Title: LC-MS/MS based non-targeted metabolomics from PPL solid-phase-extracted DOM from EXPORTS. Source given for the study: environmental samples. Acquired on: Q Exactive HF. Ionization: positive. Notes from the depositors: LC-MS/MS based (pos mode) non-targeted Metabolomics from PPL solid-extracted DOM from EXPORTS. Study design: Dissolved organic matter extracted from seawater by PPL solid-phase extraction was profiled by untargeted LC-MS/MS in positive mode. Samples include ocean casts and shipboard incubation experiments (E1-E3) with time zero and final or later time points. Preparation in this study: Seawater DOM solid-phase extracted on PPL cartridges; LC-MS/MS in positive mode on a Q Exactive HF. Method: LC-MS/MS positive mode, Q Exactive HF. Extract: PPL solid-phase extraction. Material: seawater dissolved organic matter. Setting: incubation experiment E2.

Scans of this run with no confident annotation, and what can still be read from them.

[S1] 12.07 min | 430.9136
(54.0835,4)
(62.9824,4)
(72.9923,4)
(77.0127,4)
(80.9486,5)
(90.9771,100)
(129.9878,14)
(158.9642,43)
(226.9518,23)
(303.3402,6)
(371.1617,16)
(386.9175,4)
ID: Likely salt cluster ion: C6H6O12Na7+.

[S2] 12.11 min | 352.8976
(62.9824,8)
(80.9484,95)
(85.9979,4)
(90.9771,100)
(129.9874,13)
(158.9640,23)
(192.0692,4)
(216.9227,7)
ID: Likely inorganic or metal-containing ion.

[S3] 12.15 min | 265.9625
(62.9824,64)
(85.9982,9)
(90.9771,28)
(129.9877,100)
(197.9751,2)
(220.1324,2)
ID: Likely inorganic or metal-containing ion.

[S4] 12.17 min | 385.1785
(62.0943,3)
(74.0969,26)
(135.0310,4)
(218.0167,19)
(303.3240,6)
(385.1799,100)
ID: Fragments with one fitting formula: 135.0310 C5H3N4O+, 74.0969 C4H12N+. Formula: undetermined. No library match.

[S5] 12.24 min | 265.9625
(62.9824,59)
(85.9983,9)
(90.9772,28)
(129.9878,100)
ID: Likely inorganic or metal-containing ion.

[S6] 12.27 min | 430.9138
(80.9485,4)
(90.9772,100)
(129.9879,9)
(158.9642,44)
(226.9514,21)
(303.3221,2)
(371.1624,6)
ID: Likely salt cluster ion: C6H6O12Na7+.

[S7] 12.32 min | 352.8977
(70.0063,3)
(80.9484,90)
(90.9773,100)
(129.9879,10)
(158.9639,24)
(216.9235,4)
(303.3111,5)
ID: Likely inorganic or metal-containing ion.

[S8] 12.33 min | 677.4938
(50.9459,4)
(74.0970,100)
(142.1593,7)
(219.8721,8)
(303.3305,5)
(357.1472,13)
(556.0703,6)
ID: Fragments with one fitting formula: 142.1593 C9H20N+, 74.0970 C4H12N+. Formula: undetermined. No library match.
